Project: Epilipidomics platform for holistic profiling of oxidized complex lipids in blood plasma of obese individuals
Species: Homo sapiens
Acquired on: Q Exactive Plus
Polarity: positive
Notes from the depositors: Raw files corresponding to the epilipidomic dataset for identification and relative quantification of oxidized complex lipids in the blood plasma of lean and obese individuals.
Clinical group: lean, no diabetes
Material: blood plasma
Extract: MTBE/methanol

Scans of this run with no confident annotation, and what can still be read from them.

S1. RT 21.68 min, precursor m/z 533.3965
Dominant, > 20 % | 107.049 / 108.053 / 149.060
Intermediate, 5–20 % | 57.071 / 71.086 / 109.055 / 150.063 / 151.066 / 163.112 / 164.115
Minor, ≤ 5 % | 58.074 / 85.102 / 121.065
Fragments with one fitting formula: 107.049 C7H7O+, 71.086 C5H11+. Formula: undetermined. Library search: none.

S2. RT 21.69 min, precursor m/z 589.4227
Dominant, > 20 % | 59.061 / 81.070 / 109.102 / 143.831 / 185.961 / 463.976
Ion formula probably C32H62O7P+. A better scan would help confirm this.

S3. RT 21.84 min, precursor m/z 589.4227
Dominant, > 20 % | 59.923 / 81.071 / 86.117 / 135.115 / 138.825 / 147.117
Ion formula probably C32H62O7P+. A better scan would help confirm this.

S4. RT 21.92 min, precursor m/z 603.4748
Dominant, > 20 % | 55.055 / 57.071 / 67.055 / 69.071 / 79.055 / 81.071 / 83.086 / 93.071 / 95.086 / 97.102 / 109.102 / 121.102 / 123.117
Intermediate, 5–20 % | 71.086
Formula candidates: C34H68O6P+ (score 0.61, explains 73%). The first would be C34H67O6P as [M+H]+. If C34H68O6P+: fragments: 123.117 C9H15+, 121.102 C9H13+, 109.102 C8H13+, 97.102 C7H13+, 95.086 C7H11+, 93.071 C7H9+, 83.086 C6H11+, 81.071 C6H9+, 79.055 C6H7+, 71.086 C5H11+, 69.071 C5H9+, 67.055 C5H7+, 57.071 C4H9+, 55.055 C4H7+. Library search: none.

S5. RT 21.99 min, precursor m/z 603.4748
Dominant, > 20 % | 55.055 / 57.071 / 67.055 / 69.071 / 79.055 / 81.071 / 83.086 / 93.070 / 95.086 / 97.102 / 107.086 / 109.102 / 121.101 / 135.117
Fragments with one fitting formula: 121.101 C9H13+, 109.102 C8H13+, 107.086 C8H11+, 97.102 C7H13+, 95.086 C7H11+, 93.070 C7H9+, 83.086 C6H11+, 81.071 C6H9+, 79.055 C6H7+. Formula: undetermined. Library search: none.

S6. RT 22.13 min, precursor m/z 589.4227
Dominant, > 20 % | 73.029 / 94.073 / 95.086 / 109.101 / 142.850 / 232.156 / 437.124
Ion formula probably C32H62O7P+.

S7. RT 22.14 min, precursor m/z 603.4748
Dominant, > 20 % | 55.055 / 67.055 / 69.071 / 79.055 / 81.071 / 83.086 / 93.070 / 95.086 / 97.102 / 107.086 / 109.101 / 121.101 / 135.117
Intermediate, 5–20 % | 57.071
Fragments with one fitting formula: 121.101 C9H13+, 109.101 C8H13+, 107.086 C8H11+, 97.102 C7H13+, 95.086 C7H11+, 93.070 C7H9+, 83.086 C6H11+, 81.071 C6H9+, 79.055 C6H7+, 69.071 C5H9+. Formula candidates: C34H68O6P+ (score 0.43, explains 74%). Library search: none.

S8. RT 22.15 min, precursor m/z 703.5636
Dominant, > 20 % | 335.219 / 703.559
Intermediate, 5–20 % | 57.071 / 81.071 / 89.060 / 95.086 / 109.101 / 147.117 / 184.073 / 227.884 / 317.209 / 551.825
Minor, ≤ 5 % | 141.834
Ion formula probably C45H76NaO4+.

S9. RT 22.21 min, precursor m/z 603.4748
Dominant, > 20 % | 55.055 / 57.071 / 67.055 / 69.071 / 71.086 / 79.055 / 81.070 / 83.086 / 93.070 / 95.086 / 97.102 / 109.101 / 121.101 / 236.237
Fragments with one fitting formula: 121.101 C9H13+, 109.101 C8H13+, 97.102 C7H13+, 95.086 C7H11+, 93.070 C7H9+, 83.086 C6H11+, 81.070 C6H9+, 79.055 C6H7+, 71.086 C5H11+, 69.071 C5H9+. Formula: undetermined. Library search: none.

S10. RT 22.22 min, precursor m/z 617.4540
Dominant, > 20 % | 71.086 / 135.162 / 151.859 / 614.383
Ion formula probably C34H66O7P+. A better scan would help confirm this. Much of the strong signal is not assigned to this ion.

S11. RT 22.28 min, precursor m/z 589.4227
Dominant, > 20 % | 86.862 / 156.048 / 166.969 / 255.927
Ion formula probably C32H62O7P+. A better scan would help confirm this.

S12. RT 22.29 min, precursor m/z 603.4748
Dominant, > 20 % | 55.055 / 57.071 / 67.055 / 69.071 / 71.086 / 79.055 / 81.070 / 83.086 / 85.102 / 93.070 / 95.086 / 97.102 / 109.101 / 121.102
Fragments with one fitting formula: 121.102 C9H13+, 109.101 C8H13+, 97.102 C7H13+, 95.086 C7H11+, 93.070 C7H9+, 85.102 C6H13+, 83.086 C6H11+, 81.070 C6H9+, 79.055 C6H7+, 71.086 C5H11+, 69.071 C5H9+. Formula: undetermined. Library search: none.

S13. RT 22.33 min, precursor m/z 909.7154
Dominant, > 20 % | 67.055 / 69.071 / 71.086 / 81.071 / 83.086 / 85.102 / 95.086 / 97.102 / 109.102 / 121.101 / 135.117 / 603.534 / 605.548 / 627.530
Ion formula probably C55H98NaO8+.
Peak formulas, by exact mass: 603.534 = C37H72NaO4+; 135.117 = C10H15+; 121.101 = C9H13+; 109.102 = C8H13+; 97.102 = C7H13+; 95.086 = C7H11+; 85.102 = C6H13+; 83.086 = C6H11+; 81.071 = C6H9+; 71.086 = C5H11+; 69.071 = C5H9+; 67.055 = C5H7+

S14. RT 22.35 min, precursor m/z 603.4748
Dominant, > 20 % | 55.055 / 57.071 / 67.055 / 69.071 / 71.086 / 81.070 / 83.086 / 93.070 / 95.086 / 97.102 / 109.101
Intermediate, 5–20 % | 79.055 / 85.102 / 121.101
Fragments with one fitting formula: 109.101 C8H13+, 97.102 C7H13+, 95.086 C7H11+, 93.070 C7H9+, 85.102 C6H13+, 83.086 C6H11+, 81.070 C6H9+, 79.055 C6H7+, 71.086 C5H11+, 69.071 C5H9+, 67.055 C5H7+. Formula candidates: C34H68O6P+ (score 0.48, explains 81%). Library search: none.

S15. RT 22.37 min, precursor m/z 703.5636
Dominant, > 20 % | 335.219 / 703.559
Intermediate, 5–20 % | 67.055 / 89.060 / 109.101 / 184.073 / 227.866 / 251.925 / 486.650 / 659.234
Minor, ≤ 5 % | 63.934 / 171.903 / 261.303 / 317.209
Ion formula probably C45H76NaO4+. A better scan would help confirm this.
